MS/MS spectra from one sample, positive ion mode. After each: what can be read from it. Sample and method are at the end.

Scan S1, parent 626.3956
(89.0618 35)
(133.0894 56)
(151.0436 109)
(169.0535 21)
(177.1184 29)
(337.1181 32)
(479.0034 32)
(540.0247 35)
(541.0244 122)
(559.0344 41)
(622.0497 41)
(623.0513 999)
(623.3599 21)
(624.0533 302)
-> Tentative composition C33H56NO10+. The call may need more than this one scan. Some main peaks are unassigned, so the spectrum may be mixed. tR 249 s.

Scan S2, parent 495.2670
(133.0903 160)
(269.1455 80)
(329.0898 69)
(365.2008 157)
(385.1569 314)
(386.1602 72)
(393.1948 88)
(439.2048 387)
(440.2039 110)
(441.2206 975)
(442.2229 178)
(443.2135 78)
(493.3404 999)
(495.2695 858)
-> Likely formula C30H39O4P ([M+H]+, ion C30H40O4P+). This scan alone may not settle the call. Confidence 0.77. tR 484 s.
Annotated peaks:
- 495.2695: precursor
- 441.2206: C26H34O4P+ (C4H6 lost)
- 439.2048: C26H32O4P+ (C4H8 lost)
- 385.1569: C22H26O4P+
Ranked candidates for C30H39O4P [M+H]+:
- tris(4-tert-butylphenyl) phosphate, CC(C)(C)c1ccc(OP(=O)(Oc2ccc(C(C)(C)C)cc2)Oc2ccc(C(C)(C)C)cc2)cc1: 33%
- tris[4-(2-methylpropyl)phenyl] phosphate, CC(C)Cc1ccc(OP(=O)(Oc2ccc(CC(C)C)cc2)Oc2ccc(CC(C)C)cc2)cc1: 10%
- not listed: 57%

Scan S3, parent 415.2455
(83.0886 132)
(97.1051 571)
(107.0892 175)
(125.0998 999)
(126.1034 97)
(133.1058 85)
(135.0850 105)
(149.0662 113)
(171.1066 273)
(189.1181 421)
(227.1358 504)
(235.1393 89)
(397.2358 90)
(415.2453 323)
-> Tentative composition C23H36NaO5+. Another ion of the same compound would help confirm this. Some main peaks are unassigned, so the spectrum may be mixed. tR 292 s.

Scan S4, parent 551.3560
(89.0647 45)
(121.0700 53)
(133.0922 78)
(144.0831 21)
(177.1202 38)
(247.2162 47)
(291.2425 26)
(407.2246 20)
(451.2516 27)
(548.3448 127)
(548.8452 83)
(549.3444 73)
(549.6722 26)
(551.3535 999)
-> Tentative composition C29H52NaO8+. Another ion of the same compound would help confirm this. tR 422 s.

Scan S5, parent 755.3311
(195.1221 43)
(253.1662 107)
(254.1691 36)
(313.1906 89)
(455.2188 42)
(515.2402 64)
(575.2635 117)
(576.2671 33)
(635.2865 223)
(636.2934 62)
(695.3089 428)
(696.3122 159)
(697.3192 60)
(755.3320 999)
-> Neutral losses: C2H4O2 to 695.3089, C6H12O6 to 575.2635. tR 330 s.

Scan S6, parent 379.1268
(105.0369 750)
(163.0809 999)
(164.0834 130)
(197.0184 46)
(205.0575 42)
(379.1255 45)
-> Formula candidates: C19H18F3N2O3+ (score 0.42, explains 100%); C17H23N4O2S2+ (score 0.08, explains 100%). tR 398 s.

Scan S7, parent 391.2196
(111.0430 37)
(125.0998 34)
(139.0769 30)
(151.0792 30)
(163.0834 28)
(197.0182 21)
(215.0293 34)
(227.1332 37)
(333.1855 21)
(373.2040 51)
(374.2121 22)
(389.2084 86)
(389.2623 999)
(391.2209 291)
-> Tentative composition C19H32N2NaO5+. Another ion of the same compound would help confirm this. Some main peaks are unassigned, so the spectrum may be mixed. tR 251 s.

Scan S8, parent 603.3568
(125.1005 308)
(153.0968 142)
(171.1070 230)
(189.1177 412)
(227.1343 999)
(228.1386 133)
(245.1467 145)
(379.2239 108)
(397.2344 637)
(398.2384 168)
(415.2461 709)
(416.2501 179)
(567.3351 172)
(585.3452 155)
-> Neutral losses: H2O to 585.3452, 2 H2O to 567.3351. tR 348 s.

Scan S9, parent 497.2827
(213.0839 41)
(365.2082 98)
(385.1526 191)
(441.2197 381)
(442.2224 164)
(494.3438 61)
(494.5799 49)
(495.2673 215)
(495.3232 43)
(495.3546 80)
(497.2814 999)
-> [M+Na]+ of C28H43O4P; best candidate, uncertain: bis(2,4-ditert-butylphenyl) hydrogen phosphate, CC(C)(C)c1ccc(OP(=O)(O)Oc2ccc(C(C)(C)C)cc2C(C)(C)C)c(C(C)(C)C)c1. Another ion of the same compound would help confirm this. Confidence 0.51. tR 489 s.
Annotated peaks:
- 497.2814: precursor
- 441.2197: C24H35NaO4P+ (C4H8 lost)
- 385.1526: C20H27NaO4P+

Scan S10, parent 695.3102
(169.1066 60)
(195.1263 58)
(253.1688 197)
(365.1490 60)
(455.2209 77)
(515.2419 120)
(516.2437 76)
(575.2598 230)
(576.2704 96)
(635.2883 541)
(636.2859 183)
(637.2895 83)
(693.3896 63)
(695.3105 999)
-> Neutral losses: C2H4O2 to 635.2883, C6H12O6 to 515.2419. tR 330 s.

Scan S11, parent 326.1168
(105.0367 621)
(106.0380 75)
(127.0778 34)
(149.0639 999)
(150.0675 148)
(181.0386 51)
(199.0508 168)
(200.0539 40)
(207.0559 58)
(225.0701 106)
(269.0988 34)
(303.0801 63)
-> Formula candidates: C14H20N3O4S+ (score 0.36, explains 90%). tR 366 s.

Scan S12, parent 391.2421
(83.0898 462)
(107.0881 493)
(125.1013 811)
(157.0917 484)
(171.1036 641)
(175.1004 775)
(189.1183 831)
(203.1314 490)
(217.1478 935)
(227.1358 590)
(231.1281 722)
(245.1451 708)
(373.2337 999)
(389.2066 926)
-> Tentative composition C21H36NaO5+. Another ion of the same compound would help confirm this. tR 266 s.

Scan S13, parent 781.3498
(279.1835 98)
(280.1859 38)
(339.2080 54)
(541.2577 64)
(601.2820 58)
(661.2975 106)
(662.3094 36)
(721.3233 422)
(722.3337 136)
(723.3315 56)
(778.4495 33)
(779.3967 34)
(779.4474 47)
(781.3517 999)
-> Neutral losses: C2H4O2 to 721.3233, C6H12O6 to 601.2820. tR 344 s.

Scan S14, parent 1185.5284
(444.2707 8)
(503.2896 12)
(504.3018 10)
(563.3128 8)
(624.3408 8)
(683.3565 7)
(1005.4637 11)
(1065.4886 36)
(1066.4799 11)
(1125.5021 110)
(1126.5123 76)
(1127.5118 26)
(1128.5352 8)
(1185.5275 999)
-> Neutral losses: C2H4O2 to 1125.5021, C6H12O6 to 1005.4637. tR 380 s.

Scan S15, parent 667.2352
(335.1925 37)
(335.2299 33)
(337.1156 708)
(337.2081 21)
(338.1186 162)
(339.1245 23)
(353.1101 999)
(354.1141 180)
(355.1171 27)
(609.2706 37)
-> Formula candidates: C30H39N2O15+ (score 0.09, explains 84%). tR 313 s.

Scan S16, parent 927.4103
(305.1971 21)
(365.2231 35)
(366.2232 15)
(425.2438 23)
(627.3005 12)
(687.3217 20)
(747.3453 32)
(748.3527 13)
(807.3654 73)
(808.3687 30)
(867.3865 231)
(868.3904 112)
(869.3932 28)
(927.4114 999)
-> Neutral losses: C2H4O2 to 867.3865, C6H12O6 to 747.3453. tR 353 s.

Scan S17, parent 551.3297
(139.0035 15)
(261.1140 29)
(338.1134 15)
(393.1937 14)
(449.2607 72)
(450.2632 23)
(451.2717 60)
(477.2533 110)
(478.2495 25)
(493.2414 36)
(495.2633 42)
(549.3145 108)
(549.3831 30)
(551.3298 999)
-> Tentative composition C33H44FN2O4+. This scan alone may not settle the call. Confidence 0.72. tR 504 s.
Annotated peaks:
- 551.3298: precursor
- 495.2633: C29H36FN2O4+ (C4H8 lost)
- 477.2533: C29H34FN2O3+ (C4H10O lost)
- 261.1140: C15H17O4+
Ranked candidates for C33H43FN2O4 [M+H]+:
- Cc1nc2c(cc(C3CCC(C)(C)CC3)n2C)c(-c2cc(F)c3c(c2C)CCCO3)c1C(OC(C)(C)C)C(=O)O: 27%
- not listed: 73%

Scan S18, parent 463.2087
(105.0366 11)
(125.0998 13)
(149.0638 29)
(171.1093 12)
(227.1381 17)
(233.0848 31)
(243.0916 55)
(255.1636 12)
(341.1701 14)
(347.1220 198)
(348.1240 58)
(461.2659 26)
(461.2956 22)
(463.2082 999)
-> Not annotated. tR 322 s.

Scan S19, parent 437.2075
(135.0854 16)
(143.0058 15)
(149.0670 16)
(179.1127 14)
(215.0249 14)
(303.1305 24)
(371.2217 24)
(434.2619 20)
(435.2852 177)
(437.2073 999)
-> Tentative composition C23H30N2NaO5+. Another ion of the same compound would help confirm this. tR 347 s.

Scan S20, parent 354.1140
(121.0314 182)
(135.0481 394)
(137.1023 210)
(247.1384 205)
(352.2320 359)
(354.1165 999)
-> Likely metal adduct ion. This scan alone may not settle the call. Confidence 0.70. tR 308 s.

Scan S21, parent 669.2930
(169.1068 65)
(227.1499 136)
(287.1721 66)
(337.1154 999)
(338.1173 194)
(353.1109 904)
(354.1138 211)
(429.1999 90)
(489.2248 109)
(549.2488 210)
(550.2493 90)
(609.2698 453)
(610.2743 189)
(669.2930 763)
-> Neutral losses: C2H4O2 to 609.2698, C6H12O6 to 489.2248. tR 315 s.

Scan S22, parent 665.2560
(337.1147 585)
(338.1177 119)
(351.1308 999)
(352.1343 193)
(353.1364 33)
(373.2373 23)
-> Formula candidates: C36H41O12+ (score 0.08, explains 100%). tR 379 s.

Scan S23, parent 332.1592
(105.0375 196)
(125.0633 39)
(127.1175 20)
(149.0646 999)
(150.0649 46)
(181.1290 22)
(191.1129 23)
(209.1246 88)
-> Tentative composition C16H27ClNO4+. This scan alone may not settle the call. Some main peaks are unassigned, so the spectrum may be mixed. tR 259 s.

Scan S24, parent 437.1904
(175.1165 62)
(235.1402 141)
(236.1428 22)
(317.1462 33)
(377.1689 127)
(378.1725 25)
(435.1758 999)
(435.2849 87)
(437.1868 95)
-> Neutral losses: C2H4O2 to 377.1689. Formula candidates: C25H29N2O3S+ (score 0.14, explains 91%). tR 286 s.

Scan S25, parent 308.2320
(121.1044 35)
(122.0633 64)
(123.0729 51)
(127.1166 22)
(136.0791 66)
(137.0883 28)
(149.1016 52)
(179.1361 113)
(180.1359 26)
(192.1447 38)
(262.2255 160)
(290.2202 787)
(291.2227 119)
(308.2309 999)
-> Neutral losses: H2O to 290.2202, CH2O2 to 262.2255. Formula candidates: C17H30N3O2+ (score 0.51, explains 33%). If right, neutral C17H29N3O2, [M+H]+. Assuming C17H30N3O2+: fragments: 290.2202 C17H28N3O+, 262.2255 C16H28N3+. tR 255 s.

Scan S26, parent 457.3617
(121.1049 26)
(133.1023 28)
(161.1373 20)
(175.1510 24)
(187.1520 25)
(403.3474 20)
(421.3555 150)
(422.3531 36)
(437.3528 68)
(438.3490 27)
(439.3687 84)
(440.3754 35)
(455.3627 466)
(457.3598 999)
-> Tentative composition C30H47O3+. What was isolated is the M+2 isotope of that ion. tR 480 s.

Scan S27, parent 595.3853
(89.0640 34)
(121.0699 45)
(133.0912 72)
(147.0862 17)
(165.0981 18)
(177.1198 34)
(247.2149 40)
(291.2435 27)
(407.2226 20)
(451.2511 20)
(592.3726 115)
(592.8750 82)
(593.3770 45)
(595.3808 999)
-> Tentative composition C31H56NaO9+. This scan alone may not settle the call. tR 422 s.

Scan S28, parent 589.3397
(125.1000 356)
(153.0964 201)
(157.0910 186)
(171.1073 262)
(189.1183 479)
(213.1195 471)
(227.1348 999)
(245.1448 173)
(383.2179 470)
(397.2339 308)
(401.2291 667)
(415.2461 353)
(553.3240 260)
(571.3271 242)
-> Neutral losses: H2O to 571.3271. tR 338 s.

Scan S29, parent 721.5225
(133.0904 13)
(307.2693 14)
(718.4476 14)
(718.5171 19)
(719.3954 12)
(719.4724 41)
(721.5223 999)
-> Tentative composition C40H74NaO9+. Another ion of the same compound would help confirm this. tR 479 s.

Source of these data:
Organism: Homo sapiens
MS platform: maXis
Preparation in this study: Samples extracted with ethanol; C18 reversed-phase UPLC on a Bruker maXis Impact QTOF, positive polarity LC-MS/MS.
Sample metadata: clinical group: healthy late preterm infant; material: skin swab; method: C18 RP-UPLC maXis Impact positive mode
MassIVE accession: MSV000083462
